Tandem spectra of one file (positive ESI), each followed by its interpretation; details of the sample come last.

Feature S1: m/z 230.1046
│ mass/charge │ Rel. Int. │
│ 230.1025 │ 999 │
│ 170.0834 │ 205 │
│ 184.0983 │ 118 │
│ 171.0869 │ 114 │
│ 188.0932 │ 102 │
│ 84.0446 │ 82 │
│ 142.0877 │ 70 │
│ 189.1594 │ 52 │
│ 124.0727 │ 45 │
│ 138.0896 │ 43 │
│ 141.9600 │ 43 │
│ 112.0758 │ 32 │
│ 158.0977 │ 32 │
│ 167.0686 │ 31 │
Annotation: Tentative composition C10H16NO5+. A better scan would help confirm this. Elutes at 101 s.

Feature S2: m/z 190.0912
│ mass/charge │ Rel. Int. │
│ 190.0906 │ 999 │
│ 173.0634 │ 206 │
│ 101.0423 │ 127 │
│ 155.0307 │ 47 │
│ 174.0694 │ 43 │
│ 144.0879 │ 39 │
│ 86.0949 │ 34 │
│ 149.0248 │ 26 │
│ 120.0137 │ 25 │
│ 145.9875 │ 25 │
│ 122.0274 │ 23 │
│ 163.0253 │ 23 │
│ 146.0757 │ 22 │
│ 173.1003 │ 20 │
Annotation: Tentatively 2-(2-methylpropyl)-1,3-thiazolidine-4-carboxylic acid, CC(C)CC1NC(C(=O)O)CS1 (C8H15NO2S, [M+H]+). Class: Carboxylic acids and derivatives. A better scan would help confirm this. Elutes at 96 s.
Chance of each structure for C8H15NO2S [M+H]+: 2-(2-methylpropyl)-1,3-thiazolidine-4-carboxylic acid, CC(C)CC1NC(C(=O)O)CS1 61%; 2-butan-2-yl-1,3-thiazolidine-4-carboxylic acid, CCC(C)C1NC(C(=O)O)CS1 4%; other 35%
Peak formulas, by exact mass: 190.0906 precursor; 173.0634 C8H13O2S+ (NH3 lost); 122.0274 C3H8NO2S+ (C5H8 lost); 101.0423 C5H9S+ (C3H7NO2 lost)

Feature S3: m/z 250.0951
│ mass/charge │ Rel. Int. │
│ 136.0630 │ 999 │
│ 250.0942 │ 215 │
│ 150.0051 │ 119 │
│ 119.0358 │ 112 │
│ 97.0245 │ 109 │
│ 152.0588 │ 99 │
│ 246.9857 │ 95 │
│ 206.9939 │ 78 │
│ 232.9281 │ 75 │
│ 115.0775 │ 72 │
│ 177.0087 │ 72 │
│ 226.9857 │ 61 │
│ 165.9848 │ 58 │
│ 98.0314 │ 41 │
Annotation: Likely formula C10H11N5O3 ([M+H]+, ion C10H12N5O3+). A better scan would help confirm this. Elutes at 70 s.
Chance of each structure for C10H11N5O3 [M+H]+: Nc1ncnc2c1ncn2C1OC(CO)C=C1O 9%; Nc1ncnc2c1ncn2C1C=C(O)C(CO)O1 (in silico) 5%; Nc1ncnc2c1ncn2C1OC(CO)C2OC21 3%; other 83%
Peak formulas, by exact mass: 250.0942 precursor; 136.0630 C5H6N5+; 119.0358 C5H3N4+

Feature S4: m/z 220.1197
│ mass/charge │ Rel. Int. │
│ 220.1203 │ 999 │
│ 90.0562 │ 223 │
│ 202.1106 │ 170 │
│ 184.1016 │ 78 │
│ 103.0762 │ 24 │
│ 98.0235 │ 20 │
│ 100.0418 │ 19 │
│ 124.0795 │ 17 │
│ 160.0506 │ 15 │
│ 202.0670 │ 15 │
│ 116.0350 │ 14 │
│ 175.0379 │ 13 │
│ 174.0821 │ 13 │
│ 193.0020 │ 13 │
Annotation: Composition C9H18NO5+; not identified further. A better scan would help confirm this. Elutes at 76 s.

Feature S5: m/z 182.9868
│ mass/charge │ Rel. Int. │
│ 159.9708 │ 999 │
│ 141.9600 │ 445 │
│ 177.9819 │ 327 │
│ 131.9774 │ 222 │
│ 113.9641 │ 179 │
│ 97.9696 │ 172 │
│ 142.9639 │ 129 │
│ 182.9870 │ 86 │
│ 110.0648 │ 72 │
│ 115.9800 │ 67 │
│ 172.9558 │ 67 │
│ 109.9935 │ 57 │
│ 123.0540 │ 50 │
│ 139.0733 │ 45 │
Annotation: Likely inorganic or metal-containing ion. Elutes at 89 s.

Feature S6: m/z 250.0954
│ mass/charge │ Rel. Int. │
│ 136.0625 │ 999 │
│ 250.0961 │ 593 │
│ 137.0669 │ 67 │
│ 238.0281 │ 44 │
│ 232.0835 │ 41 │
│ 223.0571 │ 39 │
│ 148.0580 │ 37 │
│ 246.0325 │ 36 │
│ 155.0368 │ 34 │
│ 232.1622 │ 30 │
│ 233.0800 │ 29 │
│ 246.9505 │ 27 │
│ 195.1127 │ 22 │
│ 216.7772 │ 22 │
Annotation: Likely formula C10H11N5O3 ([M+H]+, ion C10H12N5O3+). A better scan would help confirm this. Elutes at 73 s.
Chance of each structure for C10H11N5O3 [M+H]+: Nc1ncnc2c1ncn2C1OC(CO)C=C1O 9%; Nc1ncnc2c1ncn2C1C=C(O)C(CO)O1 (in silico) 5%; Nc1ncnc2c1ncn2C1OC(CO)C2OC21 3%; other 83%
Peak formulas, by exact mass: 250.0961 precursor; 232.0835 C10H10N5O2+ (H2O lost); 136.0625 C5H6N5+

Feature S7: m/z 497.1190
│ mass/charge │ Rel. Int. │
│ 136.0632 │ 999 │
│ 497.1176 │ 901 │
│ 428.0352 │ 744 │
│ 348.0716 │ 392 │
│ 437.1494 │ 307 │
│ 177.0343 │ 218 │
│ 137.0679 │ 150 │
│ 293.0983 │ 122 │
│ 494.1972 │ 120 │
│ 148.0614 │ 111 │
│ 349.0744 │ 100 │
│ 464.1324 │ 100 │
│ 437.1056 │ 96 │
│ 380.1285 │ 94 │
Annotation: Tentative composition C18H22N6O9P+. Elutes at 82 s.
Chance of each structure for C18H21N6O9P [M+H]+: 2-Amino-3-hydroxy-4-methylbenzoyl-AMP, Cc1ccc(C(=O)OP(=O)(O)OCC2OC(n3cnc4c(N)ncnc43)C(O)C2O)c(N)c1O 39%; Cc1ncc(COP(=O)(O)OC2C(CO)OC(n3cnc4c(N)ncnc43)C2O)c(C=O)c1O 4%; other 57%

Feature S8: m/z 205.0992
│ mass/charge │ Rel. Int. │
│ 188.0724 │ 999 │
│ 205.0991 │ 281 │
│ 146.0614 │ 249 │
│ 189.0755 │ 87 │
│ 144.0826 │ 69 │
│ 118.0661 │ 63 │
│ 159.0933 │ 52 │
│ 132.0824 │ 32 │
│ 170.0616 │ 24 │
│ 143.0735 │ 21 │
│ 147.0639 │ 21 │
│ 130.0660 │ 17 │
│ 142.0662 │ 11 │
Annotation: [M+H]+ of C11H12N2O2, probably Tryptophan, NC(Cc1c[nH]c2ccccc12)C(=O)O. Class: Indoles and derivatives. Elutes at 85 s.
Chance of each structure for C11H12N2O2 [M+H]+: Tryptophan, NC(Cc1c[nH]c2ccccc12)C(=O)O 84%; other 16%
Peak formulas, by exact mass: 205.0991 precursor; 188.0724 C11H10NO2+ (NH3 lost); 159.0933 C10H11N2+ tryptophan immonium; 146.0614 C9H8NO+ (C2H5NO lost); 144.0826 C10H10N+ (CH3NO2 lost); 118.0661 C8H8N+ (*c1c[nH]c2ccccc12)

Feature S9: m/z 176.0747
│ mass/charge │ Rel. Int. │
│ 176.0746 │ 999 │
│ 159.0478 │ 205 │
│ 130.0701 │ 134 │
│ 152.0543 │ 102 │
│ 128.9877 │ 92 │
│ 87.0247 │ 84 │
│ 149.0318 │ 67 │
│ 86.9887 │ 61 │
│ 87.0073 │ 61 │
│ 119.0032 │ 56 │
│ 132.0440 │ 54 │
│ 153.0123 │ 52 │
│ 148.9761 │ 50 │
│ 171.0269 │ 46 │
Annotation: Composition C7H14NO2S+; not identified further. A better scan would help confirm this. Elutes at 77 s.

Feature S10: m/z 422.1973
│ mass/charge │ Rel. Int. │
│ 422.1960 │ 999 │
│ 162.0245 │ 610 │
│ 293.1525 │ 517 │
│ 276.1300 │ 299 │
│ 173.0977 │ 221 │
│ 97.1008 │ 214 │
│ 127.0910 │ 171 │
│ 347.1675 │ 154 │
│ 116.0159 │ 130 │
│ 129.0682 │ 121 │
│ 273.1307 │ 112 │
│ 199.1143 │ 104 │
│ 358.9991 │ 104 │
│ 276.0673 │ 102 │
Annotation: Likely formula C17H31N3O7S ([M+H]+, ion C17H32N3O7S+). Class: Carboxylic acids and derivatives. Elutes at 112 s.
Chance of each structure for C17H31N3O7S [M+H]+: CCCC(C)(CCO)SCC(NC(=O)CCC(N)C(=O)O)C(=O)NCC(=O)O 14%; CCCCC(CCO)SCC(NC(=O)CCC(N)C(=O)O)C(=O)NCC(=O)O (in silico) 11%; other 75%
Peak formulas, by exact mass: 422.1960 precursor; 347.1675 C15H27N2O5S+ (C2H5NO2 lost); 276.1300 C12H22NO4S+; 276.0673 C9H14N3O5S+; 199.1143 C14H15O+; 173.0977 C12H13O+; 116.0159 C4H6NOS+; 97.1008 C7H13+

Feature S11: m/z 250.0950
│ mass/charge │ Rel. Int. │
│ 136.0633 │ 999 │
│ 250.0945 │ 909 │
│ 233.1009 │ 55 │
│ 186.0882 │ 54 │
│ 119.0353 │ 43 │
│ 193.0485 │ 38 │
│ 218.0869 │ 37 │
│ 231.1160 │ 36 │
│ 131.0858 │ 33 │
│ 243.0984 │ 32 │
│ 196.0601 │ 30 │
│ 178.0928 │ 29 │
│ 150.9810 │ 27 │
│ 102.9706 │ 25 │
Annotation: Likely formula C10H11N5O3 ([M+H]+, ion C10H12N5O3+). Elutes at 74 s.
Chance of each structure for C10H11N5O3 [M+H]+: Nc1ncnc2c1ncn2C1OC(CO)C=C1O 10%; Nc1ncnc2c1ncn2C1C=C(O)C(CO)O1 (in silico) 6%; Nc1ncnc2c1ncn2C1OC(CO)C2OC21 3%; other 81%
Peak formulas, by exact mass: 250.0945 precursor; 136.0633 C5H6N5+; 119.0353 C5H3N4+

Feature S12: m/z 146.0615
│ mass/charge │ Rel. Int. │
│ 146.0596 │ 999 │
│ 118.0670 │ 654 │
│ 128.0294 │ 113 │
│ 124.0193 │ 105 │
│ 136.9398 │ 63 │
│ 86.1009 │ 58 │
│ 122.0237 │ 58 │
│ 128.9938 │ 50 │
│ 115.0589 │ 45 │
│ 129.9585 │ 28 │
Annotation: Tentative composition C9H8NO+. A better scan would help confirm this. Elutes at 87 s.
Peak formulas, by exact mass: 146.0596 precursor; 118.0670 C8H8N+ (CO lost)

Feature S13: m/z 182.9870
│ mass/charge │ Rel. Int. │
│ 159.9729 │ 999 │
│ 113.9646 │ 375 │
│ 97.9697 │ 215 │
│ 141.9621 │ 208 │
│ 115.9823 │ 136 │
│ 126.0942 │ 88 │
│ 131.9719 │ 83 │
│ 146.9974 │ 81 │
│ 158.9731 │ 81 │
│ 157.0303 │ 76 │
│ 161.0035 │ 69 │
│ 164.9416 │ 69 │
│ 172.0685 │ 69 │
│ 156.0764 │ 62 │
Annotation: Likely inorganic or metal-containing ion. Elutes at 90 s.

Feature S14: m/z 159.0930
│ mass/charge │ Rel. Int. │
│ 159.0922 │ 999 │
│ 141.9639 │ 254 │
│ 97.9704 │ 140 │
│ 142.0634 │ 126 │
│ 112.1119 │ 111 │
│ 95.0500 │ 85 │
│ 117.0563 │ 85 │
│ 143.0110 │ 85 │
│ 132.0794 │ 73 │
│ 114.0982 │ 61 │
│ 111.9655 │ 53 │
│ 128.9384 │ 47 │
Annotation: Tentative composition C10H11N2+. A better scan would help confirm this. Elutes at 87 s.

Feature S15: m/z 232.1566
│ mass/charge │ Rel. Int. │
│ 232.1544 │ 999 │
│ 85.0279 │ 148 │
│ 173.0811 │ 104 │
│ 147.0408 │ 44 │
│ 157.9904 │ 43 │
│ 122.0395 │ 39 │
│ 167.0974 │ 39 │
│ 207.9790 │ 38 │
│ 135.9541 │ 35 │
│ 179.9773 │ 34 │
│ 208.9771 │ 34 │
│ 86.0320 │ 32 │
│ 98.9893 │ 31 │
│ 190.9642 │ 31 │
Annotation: Composition C11H22NO4+; not identified further. A better scan would help confirm this. Elutes at 72 s.

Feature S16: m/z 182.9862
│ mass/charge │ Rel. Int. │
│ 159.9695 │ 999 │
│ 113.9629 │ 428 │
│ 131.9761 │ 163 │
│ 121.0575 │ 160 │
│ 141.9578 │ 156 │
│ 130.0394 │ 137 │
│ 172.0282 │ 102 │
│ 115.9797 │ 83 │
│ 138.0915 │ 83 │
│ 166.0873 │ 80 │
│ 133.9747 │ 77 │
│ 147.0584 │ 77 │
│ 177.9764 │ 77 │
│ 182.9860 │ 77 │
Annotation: Likely inorganic or metal-containing ion. Elutes at 81 s.

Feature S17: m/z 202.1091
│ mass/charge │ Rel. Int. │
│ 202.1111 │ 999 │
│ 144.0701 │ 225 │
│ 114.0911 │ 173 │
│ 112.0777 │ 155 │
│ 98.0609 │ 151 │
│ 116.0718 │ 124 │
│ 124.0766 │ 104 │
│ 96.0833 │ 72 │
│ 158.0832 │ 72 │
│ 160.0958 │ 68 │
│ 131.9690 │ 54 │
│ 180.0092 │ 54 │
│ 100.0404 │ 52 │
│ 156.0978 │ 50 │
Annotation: Fragments with one fitting formula: 116.0718 C5H10NO2+, 112.0777 C6H10NO+, 100.0404 C4H6NO2+. No confident formula. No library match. Elutes at 103 s.

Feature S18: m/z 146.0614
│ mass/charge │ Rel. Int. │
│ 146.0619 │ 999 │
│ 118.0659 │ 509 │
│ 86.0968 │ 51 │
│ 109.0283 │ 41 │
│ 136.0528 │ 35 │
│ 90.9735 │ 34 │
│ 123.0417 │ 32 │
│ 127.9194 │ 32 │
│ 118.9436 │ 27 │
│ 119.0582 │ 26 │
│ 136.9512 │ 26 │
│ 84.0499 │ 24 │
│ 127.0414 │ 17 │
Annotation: Tentative composition C9H8NO+. Class: Indoles and derivatives. A better scan would help confirm this. Elutes at 84 s.
Peak formulas, by exact mass: 146.0619 precursor; 118.0659 C8H8N+ (CO lost)

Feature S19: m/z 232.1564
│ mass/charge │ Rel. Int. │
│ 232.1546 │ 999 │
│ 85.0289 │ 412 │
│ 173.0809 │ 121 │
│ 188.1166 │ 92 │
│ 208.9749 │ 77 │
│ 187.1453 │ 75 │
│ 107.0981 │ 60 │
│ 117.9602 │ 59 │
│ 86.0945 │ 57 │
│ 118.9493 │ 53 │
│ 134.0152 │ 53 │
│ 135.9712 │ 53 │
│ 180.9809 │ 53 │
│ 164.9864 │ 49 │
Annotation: Composition C11H22NO4+; not identified further. A better scan would help confirm this. Elutes at 73 s.

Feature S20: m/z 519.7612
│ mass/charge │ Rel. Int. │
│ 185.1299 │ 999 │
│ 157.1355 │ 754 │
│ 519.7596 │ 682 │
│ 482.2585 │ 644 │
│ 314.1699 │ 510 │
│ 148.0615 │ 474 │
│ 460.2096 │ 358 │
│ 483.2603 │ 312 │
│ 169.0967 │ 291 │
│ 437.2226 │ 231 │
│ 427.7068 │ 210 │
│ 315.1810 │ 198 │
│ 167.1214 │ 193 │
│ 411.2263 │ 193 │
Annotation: Fragments with one fitting formula: 157.1355 C8H17N2O+. No confident formula. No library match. Elutes at 98 s.

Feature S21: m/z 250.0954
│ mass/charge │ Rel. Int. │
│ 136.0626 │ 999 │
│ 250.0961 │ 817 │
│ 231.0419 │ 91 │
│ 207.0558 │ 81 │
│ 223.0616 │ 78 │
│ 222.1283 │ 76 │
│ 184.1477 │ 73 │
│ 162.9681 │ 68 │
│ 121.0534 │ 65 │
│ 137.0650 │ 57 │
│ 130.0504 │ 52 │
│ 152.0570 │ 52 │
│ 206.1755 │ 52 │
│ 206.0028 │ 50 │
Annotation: Likely formula C10H11N5O3 ([M+H]+, ion C10H12N5O3+). A better scan would help confirm this. Elutes at 72 s.
Chance of each structure for C10H11N5O3 [M+H]+: Nc1ncnc2c1ncn2C1OC(CO)C=C1O 9%; Nc1ncnc2c1ncn2C1C=C(O)C(CO)O1 (in silico) 5%; Nc1ncnc2c1ncn2C1OC(CO)C2OC21 3%; other 83%
Peak formulas, by exact mass: 250.0961 precursor; 152.0570 C5H6N5O+ (C5H6O2 lost); 136.0626 C5H6N5+; 130.0504 C5H8NO3+

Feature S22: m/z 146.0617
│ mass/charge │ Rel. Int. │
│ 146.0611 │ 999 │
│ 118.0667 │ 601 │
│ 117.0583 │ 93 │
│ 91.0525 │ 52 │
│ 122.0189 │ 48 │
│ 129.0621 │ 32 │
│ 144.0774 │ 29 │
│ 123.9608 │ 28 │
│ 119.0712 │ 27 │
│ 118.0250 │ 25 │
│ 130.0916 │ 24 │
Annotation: Tentative composition C9H8NO+. A better scan would help confirm this. Elutes at 86 s.
Peak formulas, by exact mass: 146.0611 precursor; 118.0667 C8H8N+ (CO lost)

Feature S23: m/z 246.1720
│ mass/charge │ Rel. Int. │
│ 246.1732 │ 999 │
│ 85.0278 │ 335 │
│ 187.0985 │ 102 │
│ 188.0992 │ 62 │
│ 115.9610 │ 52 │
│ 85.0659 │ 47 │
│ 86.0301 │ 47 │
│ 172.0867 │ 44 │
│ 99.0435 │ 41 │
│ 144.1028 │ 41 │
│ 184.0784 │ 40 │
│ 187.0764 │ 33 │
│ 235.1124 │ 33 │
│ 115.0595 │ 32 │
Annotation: Tentative composition C12H24NO4+. Elutes at 94 s.
Peak formulas, by exact mass: 246.1732 precursor; 187.0985 C9H15O4+ (C3H9N lost); 144.1028 C7H14NO2+; 99.0435 C5H7O2+; 85.0659 C5H9O+; 85.0278 C4H5O2+

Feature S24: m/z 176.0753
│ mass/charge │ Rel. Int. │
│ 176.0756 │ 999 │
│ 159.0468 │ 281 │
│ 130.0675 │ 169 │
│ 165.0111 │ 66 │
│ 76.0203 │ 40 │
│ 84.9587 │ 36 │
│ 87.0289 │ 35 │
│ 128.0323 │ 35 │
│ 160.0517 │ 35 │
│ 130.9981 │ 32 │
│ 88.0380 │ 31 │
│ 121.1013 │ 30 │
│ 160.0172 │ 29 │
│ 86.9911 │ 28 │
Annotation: Tentative composition C7H14NO2S+. A better scan would help confirm this. Elutes at 82 s.

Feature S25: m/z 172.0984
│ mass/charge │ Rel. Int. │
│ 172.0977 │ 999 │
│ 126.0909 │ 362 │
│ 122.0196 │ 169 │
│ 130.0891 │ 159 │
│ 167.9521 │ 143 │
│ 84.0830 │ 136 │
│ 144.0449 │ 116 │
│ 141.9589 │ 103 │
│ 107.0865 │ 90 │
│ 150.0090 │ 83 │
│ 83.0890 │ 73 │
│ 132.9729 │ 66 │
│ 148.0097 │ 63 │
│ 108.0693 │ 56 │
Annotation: Likely formula C8H13NO3 ([M+H]+, ion C8H14NO3+). Elutes at 108 s.

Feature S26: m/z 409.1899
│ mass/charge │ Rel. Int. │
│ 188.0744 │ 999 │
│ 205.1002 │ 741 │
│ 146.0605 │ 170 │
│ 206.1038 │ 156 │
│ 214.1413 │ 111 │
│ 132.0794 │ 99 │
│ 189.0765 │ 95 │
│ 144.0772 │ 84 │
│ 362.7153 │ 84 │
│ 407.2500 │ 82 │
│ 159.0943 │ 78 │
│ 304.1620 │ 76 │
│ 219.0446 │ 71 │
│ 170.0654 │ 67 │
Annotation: Tentative composition C22H25N4O4+. Elutes at 84 s.

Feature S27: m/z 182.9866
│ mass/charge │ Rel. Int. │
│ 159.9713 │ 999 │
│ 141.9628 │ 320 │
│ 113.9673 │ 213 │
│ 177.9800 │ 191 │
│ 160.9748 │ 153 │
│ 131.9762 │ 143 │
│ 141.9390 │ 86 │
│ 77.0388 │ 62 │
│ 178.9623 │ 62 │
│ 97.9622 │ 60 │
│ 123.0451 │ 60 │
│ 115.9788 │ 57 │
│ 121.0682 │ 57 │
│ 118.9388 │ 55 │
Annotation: Likely inorganic or metal-containing ion. Elutes at 96 s.

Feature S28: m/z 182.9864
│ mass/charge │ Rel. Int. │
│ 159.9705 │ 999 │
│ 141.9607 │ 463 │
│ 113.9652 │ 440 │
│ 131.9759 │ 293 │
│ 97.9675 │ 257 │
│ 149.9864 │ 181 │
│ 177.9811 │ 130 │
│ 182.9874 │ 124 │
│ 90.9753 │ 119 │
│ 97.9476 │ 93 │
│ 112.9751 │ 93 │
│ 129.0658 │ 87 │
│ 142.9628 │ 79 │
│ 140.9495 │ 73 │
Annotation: Likely inorganic or metal-containing ion. Elutes at 91 s.

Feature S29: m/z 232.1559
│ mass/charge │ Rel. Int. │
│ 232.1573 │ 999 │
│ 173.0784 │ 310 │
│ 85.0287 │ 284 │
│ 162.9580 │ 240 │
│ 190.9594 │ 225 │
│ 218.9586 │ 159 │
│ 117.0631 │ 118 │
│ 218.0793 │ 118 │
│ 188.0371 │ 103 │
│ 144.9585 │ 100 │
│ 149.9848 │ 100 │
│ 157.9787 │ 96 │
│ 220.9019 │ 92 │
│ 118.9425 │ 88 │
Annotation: Composition C11H22NO4+; not identified further. A better scan would help confirm this. Elutes at 70 s.

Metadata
Sample origin: Mus musculus
Instrument: Bruker impact HD (Q-TOF)
Preparation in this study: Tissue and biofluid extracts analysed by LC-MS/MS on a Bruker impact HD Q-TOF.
Material: fetal brain
Time: embryonic day 17.5
Treatment: saline (vehicle control)
Title: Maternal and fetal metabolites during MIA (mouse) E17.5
